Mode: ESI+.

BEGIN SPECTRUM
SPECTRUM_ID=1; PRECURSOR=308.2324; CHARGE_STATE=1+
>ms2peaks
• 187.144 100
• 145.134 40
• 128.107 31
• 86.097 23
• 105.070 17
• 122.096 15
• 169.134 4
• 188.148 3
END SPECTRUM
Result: Ranked ion formulas (unconfirmed): C17H30N3O2+ 0.64. The first would be C17H29N3O2 as [M+H]+. Under C17H30N3O2+: peaks explained: 187.144 C9H19N2O2+, 169.134 C9H17N2O+, 145.134 C7H17N2O+, 128.107 C7H14NO+, 122.096 C8H12N+, 105.070 C8H9+, 86.097 C5H12N+. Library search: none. It comes off at 49 s.

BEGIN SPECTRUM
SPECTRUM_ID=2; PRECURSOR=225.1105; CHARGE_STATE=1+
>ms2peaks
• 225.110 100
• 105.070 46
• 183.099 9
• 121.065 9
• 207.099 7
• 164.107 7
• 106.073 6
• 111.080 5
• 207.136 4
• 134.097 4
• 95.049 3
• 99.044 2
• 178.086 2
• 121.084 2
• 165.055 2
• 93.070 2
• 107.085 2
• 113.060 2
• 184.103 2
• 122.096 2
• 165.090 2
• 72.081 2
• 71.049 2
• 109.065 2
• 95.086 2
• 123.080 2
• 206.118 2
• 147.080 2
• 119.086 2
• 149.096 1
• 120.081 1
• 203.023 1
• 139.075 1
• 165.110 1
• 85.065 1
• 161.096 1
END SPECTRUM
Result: Tentative composition C10H18NaO4+. This scan alone may not settle the call. It comes off at 58 s.
Fragment ions: 93.070 C7H9+ | 95.049 C6H7O+ | 99.044 C5H7O2+ | 105.070 C8H9+ | 107.085 C8H11+ | 111.080 C7H11O+ | 113.060 C6H9O2+ | 121.065 C8H9O+ | 183.099 C8H16NaO3+ | 207.099 C10H16NaO3+ | 225.110 precursor

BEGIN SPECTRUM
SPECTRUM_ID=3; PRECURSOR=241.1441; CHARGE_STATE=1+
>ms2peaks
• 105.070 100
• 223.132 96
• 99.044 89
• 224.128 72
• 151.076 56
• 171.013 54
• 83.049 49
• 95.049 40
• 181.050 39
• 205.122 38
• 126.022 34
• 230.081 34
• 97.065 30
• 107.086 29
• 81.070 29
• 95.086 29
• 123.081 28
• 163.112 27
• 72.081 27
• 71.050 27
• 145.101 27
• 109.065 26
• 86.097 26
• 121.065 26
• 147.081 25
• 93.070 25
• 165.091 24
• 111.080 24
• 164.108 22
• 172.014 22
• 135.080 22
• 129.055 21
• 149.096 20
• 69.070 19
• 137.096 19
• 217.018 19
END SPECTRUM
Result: Losses from the precursor: C6H10O4 to 95.086. Small ions: 164.108 C10H14NO+, 137.096 C9H13O+, 129.055 C6H9O3+, 121.065 C8H9O+, 107.086 C8H11+, 105.070 C8H9+, 95.086 C7H11+, 93.070 C7H9+, 86.097 C5H12N+, 83.049 C5H7O+, 81.070 C6H9+, 72.081 C4H10N+, 71.050 C4H7O+, 69.070 C5H9+. Often a marker: 86.097 (leucine or isoleucine immonium); isomers are possible. No confident formula. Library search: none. It comes off at 49 s.

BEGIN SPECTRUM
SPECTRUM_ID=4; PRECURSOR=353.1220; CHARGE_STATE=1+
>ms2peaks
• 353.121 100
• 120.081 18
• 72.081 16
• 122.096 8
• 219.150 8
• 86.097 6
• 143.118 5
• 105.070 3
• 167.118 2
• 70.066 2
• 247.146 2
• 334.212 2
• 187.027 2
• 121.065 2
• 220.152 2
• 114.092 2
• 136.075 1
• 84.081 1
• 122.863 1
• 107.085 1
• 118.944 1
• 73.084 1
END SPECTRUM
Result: Small ions: 143.118 C7H15N2O+, 122.096 C8H12N+, 120.081 C8H10N+, 114.092 C6H12NO+, 107.085 C8H11+, 105.070 C8H9+, 86.097 C5H12N+, 84.081 C5H10N+, 72.081 C4H10N+, 70.066 C4H8N+. Often a marker: 120.081 (phenylalanine immonium), 86.097 (leucine or isoleucine immonium); isomers are possible. Ranked ion formulas (unconfirmed): C11H22N4O7P+ 0.09. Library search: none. It comes off at 63 s.

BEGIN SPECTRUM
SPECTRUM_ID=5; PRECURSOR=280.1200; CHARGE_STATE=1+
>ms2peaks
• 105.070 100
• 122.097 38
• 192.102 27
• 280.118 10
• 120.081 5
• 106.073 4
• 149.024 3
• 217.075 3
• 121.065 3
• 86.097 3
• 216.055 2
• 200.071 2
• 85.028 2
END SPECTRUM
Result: C14H18NO5+; most likely C14H17NO5 as [M+H]+. No structure assigned. It comes off at 61 s.
Fragment ions: 105.070 C8H9+ | 120.081 C8H10N+ | 122.097 C8H12N+ | 192.102 C11H14NO2+ | 280.118 precursor

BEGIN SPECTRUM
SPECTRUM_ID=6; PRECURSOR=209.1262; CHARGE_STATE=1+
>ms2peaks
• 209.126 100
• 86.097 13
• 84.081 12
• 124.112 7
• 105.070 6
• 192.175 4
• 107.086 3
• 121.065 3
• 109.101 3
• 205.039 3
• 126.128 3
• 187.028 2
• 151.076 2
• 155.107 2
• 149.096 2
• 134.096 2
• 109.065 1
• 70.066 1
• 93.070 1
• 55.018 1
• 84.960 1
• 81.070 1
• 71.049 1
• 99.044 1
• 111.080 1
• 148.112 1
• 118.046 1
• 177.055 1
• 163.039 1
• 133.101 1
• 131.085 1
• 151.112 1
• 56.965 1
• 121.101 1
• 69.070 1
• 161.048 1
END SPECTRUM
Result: Tentatively N-(5-acetamidopentyl)acetamide, CC(=O)NCCCCCNC(C)=O (C9H18N2O2, [M+Na]+). This ion alone may not settle the call. It comes off at 56 s.
Fragment ions: 55.018 C3H3O+ | 69.070 C5H9+ | 70.066 C4H8N+ | 71.049 C4H7O+ | 81.070 C6H9+ | 84.081 C5H10N+ | 86.097 C5H12N+ | 93.070 C7H9+ | 99.044 C5H7O2+ | 105.070 C8H9+ | 107.086 C8H11+ | 109.065 C7H9O+ | 109.101 C8H13+ | 111.080 C7H11O+ | 121.065 C8H9O+ | 124.112 C8H14N+ | 126.128 C8H16N+ | 134.096 C9H12N+ | 155.107 C9H15O2+ | 209.126 precursor

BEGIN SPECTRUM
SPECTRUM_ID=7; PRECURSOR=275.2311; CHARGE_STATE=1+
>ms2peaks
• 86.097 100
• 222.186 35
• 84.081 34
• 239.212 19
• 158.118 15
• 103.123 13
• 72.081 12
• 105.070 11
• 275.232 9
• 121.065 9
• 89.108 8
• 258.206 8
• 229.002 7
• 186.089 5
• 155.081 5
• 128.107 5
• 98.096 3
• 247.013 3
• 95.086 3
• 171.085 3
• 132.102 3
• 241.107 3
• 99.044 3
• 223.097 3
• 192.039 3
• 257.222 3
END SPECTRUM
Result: C14H31N2O3+; most likely C14H30N2O3 as [M+H]+. No structure assigned. It comes off at 54 s.
Fragment ions: 72.081 C4H10N+ | 84.081 C5H10N+ | 86.097 C5H12N+ | 89.108 C4H13N2+ | 103.123 C5H15N2+ | 105.070 C8H9+ | 121.065 C8H9O+ | 128.107 C7H14NO+ | 158.118 C8H16NO2+ | 222.186 C14H24NO+ | 239.212 C14H27N2O+ | 258.206 C14H28NO3+ | 275.232 precursor

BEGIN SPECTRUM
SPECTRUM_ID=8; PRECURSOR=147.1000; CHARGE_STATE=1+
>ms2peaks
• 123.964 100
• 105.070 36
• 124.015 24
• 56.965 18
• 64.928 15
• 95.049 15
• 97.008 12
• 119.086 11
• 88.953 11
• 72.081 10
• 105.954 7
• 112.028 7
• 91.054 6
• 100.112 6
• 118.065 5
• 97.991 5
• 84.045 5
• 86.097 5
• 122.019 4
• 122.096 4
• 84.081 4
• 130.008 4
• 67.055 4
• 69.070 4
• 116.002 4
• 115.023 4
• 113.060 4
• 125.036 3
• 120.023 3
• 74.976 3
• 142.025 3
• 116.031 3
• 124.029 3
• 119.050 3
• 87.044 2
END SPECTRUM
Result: Small ions: 72.081 C4H10N+. No confident formula. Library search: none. It comes off at 60 s.

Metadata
Source: Homo sapiens
MS platform: Q Exactive
Preparation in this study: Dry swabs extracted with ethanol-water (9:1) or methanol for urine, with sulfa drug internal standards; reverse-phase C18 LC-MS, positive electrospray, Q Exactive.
Clinical group: healthy
Extract: ethanol-water (9:1)
Method: C18 positive ESI, Q Exactive
Material: vagina
Dataset: Amerindians UrbanizationGradient
Tags: feces, urine, skin, urban
MassIVE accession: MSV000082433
